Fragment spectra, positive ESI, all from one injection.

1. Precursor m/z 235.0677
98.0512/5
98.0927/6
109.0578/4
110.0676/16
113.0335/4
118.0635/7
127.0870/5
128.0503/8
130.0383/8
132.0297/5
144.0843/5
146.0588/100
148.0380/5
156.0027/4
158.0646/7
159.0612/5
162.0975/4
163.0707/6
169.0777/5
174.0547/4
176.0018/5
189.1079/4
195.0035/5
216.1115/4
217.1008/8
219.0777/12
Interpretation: Best ion formula, uncertain: C9H12N2NaO4+. This ion alone may not settle the call. Confidence 0.77. Retention time: 28 s.
Fragment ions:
113.0335 = C4H5N2O2+
118.0635 = C8H8N+
127.0870 = C6H11N2O+
146.0588 = C9H8NO+ (loss of H4NNaO3)
148.0380 = C8H6NO2+ (loss of CH6NNaO2)

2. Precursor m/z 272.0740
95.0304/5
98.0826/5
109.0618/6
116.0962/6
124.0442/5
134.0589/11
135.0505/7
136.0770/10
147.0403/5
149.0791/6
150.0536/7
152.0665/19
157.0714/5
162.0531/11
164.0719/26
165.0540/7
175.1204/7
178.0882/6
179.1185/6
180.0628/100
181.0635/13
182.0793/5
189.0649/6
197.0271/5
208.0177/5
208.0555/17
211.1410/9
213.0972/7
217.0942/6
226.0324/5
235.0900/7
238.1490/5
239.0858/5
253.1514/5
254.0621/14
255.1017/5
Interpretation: Best ion formula, uncertain: C11H14NO7+. Confidence 0.54. Retention time: 60 s.
Fragment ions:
134.0589 = C8H8NO+
150.0536 = C8H8NO2+
162.0531 = C9H8NO2+
165.0540 = C9H9O3+
180.0628 = C9H10NO3+ (loss of C2H4O4)
182.0793 = C9H12NO3+ (loss of C2H2O4)
226.0324 = C9H8NO6+ (loss of C2H6O)
254.0621 = C11H12NO6+ (loss of H2O)

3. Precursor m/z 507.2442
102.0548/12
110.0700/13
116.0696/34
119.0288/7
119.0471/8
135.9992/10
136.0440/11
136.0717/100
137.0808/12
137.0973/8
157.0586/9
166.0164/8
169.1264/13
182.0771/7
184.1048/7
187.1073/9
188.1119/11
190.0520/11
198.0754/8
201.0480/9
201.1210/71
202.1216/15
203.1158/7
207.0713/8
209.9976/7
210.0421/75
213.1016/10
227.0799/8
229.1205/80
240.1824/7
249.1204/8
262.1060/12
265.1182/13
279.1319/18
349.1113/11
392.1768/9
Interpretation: By mass alone: 116.0696 C5H10NO2+, 102.0548 C4H8NO2+. No confident formula. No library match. Retention time: 156 s.

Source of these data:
Source given for the study: animalia
Acquired on: maXis
Preparation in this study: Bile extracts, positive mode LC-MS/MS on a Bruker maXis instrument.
Method: positive mode LC-MS/MS, maXis
Material: bile
Project: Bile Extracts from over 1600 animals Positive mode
